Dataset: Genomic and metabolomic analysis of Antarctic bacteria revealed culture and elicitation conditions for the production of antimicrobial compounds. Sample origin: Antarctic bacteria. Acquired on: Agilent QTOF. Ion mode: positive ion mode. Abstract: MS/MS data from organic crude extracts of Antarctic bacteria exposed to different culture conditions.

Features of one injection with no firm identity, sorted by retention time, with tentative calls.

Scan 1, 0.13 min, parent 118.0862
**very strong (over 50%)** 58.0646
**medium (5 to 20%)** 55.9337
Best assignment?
Losses from the precursor: C2H4O2 to 58.0646. Composition C5H12NO2+; not identified further. This scan alone may not settle the call.

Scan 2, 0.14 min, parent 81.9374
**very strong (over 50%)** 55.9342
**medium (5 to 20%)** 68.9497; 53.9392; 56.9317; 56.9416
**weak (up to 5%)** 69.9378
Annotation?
Likely inorganic or metal-containing ion.

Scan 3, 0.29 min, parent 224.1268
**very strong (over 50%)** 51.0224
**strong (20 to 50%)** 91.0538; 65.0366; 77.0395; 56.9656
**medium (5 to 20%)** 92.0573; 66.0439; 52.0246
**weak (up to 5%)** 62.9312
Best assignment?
Composition C12H18NO3+; not identified further. This scan alone may not settle the call.

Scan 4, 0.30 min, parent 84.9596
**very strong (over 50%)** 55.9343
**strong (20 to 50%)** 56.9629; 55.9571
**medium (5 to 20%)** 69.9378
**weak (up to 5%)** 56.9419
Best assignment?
Likely inorganic or metal-containing ion.

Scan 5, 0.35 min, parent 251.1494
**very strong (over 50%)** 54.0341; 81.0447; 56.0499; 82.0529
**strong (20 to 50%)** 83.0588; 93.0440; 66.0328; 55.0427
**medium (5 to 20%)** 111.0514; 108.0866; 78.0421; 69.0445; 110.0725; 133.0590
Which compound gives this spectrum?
By mass alone: 81.0447 C4H5N2+, 69.0445 C3H5N2+, 56.0499 C3H6N+, 54.0341 C3H4N+. Ranked ion formulas (unconfirmed): C12H19N4O2+, score 0.12. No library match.

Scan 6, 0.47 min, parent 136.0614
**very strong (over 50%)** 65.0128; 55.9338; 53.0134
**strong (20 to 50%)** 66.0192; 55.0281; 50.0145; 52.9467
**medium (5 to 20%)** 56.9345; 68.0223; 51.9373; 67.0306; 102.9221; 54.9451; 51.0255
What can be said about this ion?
Composition C5H6N5+; not identified further. This scan alone may not settle the call.

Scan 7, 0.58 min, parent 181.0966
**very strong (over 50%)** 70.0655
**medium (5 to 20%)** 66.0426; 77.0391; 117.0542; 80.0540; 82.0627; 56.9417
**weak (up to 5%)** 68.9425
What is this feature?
Tentative composition C9H13N2O2+.

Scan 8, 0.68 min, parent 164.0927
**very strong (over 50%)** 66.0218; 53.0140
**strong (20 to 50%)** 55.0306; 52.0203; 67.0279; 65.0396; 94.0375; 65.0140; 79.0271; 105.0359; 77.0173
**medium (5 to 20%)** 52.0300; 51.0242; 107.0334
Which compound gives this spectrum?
Likely 6-dimethylaminopurine, CN(C)c1ncnc2nc[nH]c12 (C7H9N5, [M+H]+). Likely class: Imidazopyrimidines.
Possible structures for C7H9N5 [M+H]+ (probability): 6-dimethylaminopurine, CN(C)c1ncnc2nc[nH]c12 88%; something else 12%

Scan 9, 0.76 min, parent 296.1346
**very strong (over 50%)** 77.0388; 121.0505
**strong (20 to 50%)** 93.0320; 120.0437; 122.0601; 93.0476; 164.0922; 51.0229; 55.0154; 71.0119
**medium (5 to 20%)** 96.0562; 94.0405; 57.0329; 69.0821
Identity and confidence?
Losses from the precursor: C5H8O4 to 164.0922. [M+H]+ of C12H17N5O4; best candidate, uncertain: N6,N6-Dimethyladenosine, CN(C)c1ncnc2c1ncn2C1OC(CO)C(O)C1O.
Possible structures for C12H17N5O4 [M+H]+ (probability): N6,N6-Dimethyladenosine, CN(C)c1ncnc2c1ncn2C1OC(CO)C(O)C1O 57%; CN(C)c1ncnc2ncn(C3OC(CO)C(O)C3O)c12 4%; N(6),2'-O-dimethyladenosine, CNc1ncnc2c1ncn2C1OC(CO)C(O)C1OC 3%; something else 36%

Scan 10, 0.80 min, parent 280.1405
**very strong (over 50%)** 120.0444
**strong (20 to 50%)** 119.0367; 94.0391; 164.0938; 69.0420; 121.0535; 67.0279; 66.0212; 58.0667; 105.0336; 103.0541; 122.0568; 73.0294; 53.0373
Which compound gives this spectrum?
By mass alone: 103.0541 C8H7+, 73.0294 C3H5O2+, 67.0279 C3H3N2+. Ranked ion formulas (unconfirmed): C12H18N5O3+, score 0.11. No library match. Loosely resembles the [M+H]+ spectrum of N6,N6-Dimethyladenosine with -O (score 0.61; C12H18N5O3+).

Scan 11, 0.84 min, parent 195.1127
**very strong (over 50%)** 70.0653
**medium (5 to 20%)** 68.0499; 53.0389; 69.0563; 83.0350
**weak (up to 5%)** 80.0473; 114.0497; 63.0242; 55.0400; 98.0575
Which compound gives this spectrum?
C10H15N2O2+; most likely C10H14N2O2 as [M+H]+. No structure assigned.
Possible structures for C10H14N2O2 [M+H]+ (probability): O=C1C2CCCN2C(=O)C2CCCN12 30%; C=CCC1NC(=O)C2CCCN2C1=O 5%; something else 65%

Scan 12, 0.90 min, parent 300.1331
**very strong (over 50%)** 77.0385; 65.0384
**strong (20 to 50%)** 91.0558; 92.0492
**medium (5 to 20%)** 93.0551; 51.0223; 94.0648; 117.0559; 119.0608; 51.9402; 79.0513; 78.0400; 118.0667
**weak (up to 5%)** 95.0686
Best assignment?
C16H18N3O3+; most likely C16H17N3O3 as [M+H]+. No structure assigned.

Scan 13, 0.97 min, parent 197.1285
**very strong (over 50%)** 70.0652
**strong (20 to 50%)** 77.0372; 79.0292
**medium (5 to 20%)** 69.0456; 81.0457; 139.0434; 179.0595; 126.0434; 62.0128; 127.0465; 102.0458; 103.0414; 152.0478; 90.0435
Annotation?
Tentative composition C10H17N2O2+.

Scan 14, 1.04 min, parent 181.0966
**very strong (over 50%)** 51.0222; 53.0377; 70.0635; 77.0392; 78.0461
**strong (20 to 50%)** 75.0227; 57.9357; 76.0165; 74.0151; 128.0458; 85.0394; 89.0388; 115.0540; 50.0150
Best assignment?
Tentative composition C9H13N2O2+.

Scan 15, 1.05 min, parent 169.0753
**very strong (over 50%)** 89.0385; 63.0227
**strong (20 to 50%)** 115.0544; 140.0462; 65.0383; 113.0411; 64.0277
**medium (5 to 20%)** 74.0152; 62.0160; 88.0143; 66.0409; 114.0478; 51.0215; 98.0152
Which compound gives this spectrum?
[M+H]+ of C11H8N2; best candidate, uncertain: Norharman, c1ccc2c(c1)[nH]c1cnccc12.
Possible structures for C11H8N2 [M+H]+ (probability): Norharman, c1ccc2c(c1)[nH]c1cnccc12 52%; C1=Cc2c[nH]c3cccc(c23)C=N1 4%; something else 44%

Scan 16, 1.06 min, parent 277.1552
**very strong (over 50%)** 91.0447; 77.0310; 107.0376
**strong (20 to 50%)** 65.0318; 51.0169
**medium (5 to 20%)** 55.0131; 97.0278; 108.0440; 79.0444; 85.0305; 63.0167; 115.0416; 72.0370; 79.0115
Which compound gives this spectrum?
Composition C15H21N2O3+; not identified further. This scan alone may not settle the call. Some main peaks are unassigned, so the spectrum may be mixed.

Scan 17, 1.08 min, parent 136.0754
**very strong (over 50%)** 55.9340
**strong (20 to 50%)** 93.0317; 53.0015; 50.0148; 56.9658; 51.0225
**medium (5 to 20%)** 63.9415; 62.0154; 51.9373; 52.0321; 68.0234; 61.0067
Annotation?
Tentative composition C8H10NO+. Some main peaks are unassigned, so the spectrum may be mixed.

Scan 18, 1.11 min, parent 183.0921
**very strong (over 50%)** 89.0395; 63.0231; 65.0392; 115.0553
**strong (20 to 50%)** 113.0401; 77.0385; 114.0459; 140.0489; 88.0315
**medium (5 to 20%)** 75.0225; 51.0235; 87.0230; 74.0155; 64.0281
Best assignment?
[M+H]+ of C12H10N2; best candidate, uncertain: Harman, Cc1nccc2c1[nH]c1ccccc12.
Possible structures for C12H10N2 [M+H]+ (probability): Harman, Cc1nccc2c1[nH]c1ccccc12 53%; Marinoquinoline A, Cc1nc2ccccc2c2cc[nH]c12 3%; something else 44%

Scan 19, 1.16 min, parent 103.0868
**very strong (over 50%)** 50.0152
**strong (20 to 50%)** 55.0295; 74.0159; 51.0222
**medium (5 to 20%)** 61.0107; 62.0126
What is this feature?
Tentative composition C4H11N2O+. This scan alone may not settle the call.

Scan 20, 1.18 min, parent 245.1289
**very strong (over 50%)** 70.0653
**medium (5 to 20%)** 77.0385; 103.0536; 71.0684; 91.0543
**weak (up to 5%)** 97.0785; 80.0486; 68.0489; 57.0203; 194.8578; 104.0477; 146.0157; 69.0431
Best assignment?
Likely cyclo(L-Phe-D-Pro), O=C1NC(Cc2ccccc2)C(=O)N2CCCC12 or a close isomer (C14H16N2O2, [M+H]+).
Possible structures for C14H16N2O2 [M+H]+ (probability): cyclo(L-Phe-D-Pro), O=C1NC(Cc2ccccc2)C(=O)N2CCCC12 70%; something else 30%

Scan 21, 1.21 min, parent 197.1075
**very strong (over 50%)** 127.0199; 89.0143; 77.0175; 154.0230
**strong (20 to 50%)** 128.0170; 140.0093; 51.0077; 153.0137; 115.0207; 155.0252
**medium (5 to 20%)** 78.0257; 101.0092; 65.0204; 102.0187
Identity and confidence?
Tentative composition C13H13N2+. This scan alone may not settle the call. Some main peaks are unassigned, so the spectrum may be mixed.

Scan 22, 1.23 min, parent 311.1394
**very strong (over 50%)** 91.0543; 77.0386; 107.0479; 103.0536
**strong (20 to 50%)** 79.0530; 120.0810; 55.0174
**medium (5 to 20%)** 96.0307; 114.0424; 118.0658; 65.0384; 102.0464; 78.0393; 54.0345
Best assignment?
[M+H]+ of C18H18N2O3; a weak lead is cyclo(L-Tyr-Phe), O=C1NC(Cc2ccc(O)cc2)C(=O)NC1Cc1ccccc1 or something close to it. Likely class: Carboxylic acids and derivatives.
Possible structures for C18H18N2O3 [M+H]+ (probability): cyclo(L-Tyr-Phe), O=C1NC(Cc2ccc(O)cc2)C(=O)NC1Cc1ccccc1 33%; something else 67%

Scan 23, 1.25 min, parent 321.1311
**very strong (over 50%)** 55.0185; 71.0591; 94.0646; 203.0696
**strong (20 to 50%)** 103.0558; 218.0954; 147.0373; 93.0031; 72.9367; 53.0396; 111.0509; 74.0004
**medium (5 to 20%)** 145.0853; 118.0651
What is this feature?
Tentative composition C12H14N10Na+. Another ion of the same compound would help confirm this. Some main peaks are unassigned, so the spectrum may be mixed.

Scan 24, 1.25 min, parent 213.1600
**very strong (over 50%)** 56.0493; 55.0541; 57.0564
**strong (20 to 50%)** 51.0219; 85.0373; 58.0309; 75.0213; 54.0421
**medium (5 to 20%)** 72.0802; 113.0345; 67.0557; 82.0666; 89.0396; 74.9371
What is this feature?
Composition C11H21N2O2+; not identified further. This scan alone may not settle the call.

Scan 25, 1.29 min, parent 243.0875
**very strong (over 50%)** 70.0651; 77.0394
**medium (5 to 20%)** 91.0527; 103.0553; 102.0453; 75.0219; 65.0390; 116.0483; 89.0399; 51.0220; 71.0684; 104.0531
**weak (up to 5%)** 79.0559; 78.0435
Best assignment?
C12H10N4O2, seen as [M+H]+; assigned to lumichrome, Cc1cc2nc3[nH]c(=O)[nH]c(=O)c3nc2cc1C. Likely class: Pteridines and derivatives.
Possible structures for C12H10N4O2 [M+H]+ (probability): lumichrome, Cc1cc2nc3[nH]c(=O)[nH]c(=O)c3nc2cc1C 95%; something else 5%

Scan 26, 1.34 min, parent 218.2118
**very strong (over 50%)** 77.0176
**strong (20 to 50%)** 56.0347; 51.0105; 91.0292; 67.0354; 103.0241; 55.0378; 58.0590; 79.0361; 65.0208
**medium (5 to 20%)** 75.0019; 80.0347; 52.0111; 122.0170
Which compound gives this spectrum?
Tentative composition C12H28NO2+. This scan alone may not settle the call. Some main peaks are unassigned, so the spectrum may be mixed.

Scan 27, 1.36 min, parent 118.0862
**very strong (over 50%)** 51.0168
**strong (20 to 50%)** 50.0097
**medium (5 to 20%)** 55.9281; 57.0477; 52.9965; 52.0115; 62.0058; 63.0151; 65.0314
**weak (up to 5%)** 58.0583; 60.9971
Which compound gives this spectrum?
Composition C5H12NO2+; not identified further. This scan alone may not settle the call. Some main peaks are unassigned, so the spectrum may be mixed.

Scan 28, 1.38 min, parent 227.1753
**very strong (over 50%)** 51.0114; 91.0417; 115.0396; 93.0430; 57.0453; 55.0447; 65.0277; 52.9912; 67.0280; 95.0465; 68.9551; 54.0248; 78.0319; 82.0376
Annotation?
Tentative composition C12H23N2O2+. This scan alone may not settle the call. Some main peaks are unassigned, so the spectrum may be mixed.

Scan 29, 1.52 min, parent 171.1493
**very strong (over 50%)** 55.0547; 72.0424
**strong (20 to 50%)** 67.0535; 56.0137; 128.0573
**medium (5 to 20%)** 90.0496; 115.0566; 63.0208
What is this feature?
C9H19N2O+; most likely C9H18N2O as [M+H]+. No structure assigned.
